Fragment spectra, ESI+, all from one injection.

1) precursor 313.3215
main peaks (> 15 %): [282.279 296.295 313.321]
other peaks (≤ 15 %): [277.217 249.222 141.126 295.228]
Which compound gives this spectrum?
Tentative composition C19H41N2O+. The call may need more than this one scan. Confidence 0.63. RT 9.2 min.
Assigned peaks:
- m/z 313.321 precursor
- m/z 296.295 C19H38NO+ (loss of NH3)
- m/z 282.279 C18H36NO+ (loss of CH5N)

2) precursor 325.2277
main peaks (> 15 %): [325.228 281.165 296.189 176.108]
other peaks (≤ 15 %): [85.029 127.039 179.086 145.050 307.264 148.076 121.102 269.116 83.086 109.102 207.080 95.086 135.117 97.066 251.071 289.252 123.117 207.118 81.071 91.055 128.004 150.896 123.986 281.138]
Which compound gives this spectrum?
Small ions: 135.117 C10H15+, 121.102 C9H13+, 109.102 C8H13+, 95.086 C7H11+, 85.029 C4H5O2+, 83.086 C6H11+. Ranked ion formulas (unconfirmed): C21H29N2O+, score 0.31. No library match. RT 9.3 min.

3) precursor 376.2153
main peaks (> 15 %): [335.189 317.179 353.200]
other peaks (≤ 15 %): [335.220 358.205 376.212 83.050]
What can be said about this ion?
Neutral losses: H2O to 358.205. Ranked ion formulas (unconfirmed): C21H31ClN3O+, score 0.50; C20H31N3O2P+, score 0.20. The first would be C21H30ClN3O as [M+H]+. Assuming C21H31ClN3O+: main product ions: 358.205 C21H29ClN3+, 335.189 C19H28ClN2O+, 317.179 C19H26ClN2+. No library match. RT 9.3 min.

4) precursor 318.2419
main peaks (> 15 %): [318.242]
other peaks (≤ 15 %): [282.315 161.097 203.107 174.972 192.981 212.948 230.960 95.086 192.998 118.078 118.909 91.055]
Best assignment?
Small ions: 95.086 C7H11+, 91.055 C7H7+. Commonly read as 91.055 (benzyl or tropylium), though other structures fit. No confident formula. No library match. RT 9.4 min.

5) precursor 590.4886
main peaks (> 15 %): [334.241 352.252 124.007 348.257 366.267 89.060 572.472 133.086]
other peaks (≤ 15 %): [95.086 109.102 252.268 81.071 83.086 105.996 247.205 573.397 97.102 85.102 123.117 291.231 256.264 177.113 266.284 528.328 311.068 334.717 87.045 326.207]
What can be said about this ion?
Small ions: 133.086 C6H13O3+, 123.117 C9H15+, 109.102 C8H13+, 97.102 C7H13+, 95.086 C7H11+, 89.060 C4H9O2+, 85.102 C6H13+, 83.086 C6H11+, 81.071 C6H9+. Commonly read as 133.086 (polyethylene glycol unit), 89.060 (polyethylene glycol unit), though other structures fit. No confident formula. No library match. RT 9.7 min.

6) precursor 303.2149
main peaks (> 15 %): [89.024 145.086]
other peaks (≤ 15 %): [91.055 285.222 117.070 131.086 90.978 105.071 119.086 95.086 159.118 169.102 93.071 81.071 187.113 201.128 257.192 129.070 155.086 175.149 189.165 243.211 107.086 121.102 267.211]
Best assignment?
Small ions: 145.086 C7H13O3+, 117.070 C9H9+, 91.055 C7H7+, 89.024 C3H5O3+. No confident formula. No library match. RT 9.9 min.

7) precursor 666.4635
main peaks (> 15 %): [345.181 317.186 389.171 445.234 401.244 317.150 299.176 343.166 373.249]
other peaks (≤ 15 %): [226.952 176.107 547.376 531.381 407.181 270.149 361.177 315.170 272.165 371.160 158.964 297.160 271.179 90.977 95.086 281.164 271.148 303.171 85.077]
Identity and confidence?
Small ions: 95.086 C7H11+, 85.077 C4H9N2+. No confident formula. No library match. RT 10.5 min.

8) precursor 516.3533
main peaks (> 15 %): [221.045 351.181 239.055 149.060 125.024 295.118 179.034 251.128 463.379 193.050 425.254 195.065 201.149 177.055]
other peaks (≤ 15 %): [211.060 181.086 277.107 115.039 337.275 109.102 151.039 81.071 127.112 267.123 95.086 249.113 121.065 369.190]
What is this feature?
C27H50NO8+; most likely C27H46O8 as [M+NH4]+. No structure assigned. Confidence 0.89. RT 10.5 min.
Assigned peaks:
- m/z 337.275 C21H37O3+ (loss of C6H13NO5)
- m/z 277.107 C15H17O5+
- m/z 251.128 C14H19O4+
- m/z 239.055 C11H11O6+
- m/z 221.045 C11H9O5+
- m/z 211.060 C10H11O5+
- m/z 201.149 C11H21O3+
- m/z 195.065 C10H11O4+
- m/z 193.050 C10H9O4+
- m/z 181.086 C10H13O3+
- m/z 179.034 C9H7O4+
- m/z 177.055 C10H9O3+
- m/z 151.039 C8H7O3+
- m/z 149.060 C9H9O2+
- m/z 125.024 C6H5O3+
- m/z 115.039 C5H7O3+
- m/z 109.102 C8H13+
- m/z 81.071 C6H9+

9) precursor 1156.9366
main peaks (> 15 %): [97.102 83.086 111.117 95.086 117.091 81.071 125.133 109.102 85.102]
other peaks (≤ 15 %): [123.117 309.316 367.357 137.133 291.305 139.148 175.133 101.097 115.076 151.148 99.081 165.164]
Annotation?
Small ions: 139.148 C10H19+, 137.133 C10H17+, 125.133 C9H17+, 123.117 C9H15+, 117.091 C6H13O2+, 111.117 C8H15+, 109.102 C8H13+, 97.102 C7H13+, 95.086 C7H11+, 85.102 C6H13+, 83.086 C6H11+, 81.071 C6H9+. No confident formula. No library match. RT 12.2 min.

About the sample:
Sample origin: Mus musculus
Acquired on: Q Exactive
Preparation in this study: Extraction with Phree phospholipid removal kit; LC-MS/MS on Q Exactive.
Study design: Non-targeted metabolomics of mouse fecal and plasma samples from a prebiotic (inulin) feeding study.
Extract: Phree phospholipid removal kit
Material: plasma
Treatment: inulin prebiotic
Project: Plasma and Fecal Samples
Repository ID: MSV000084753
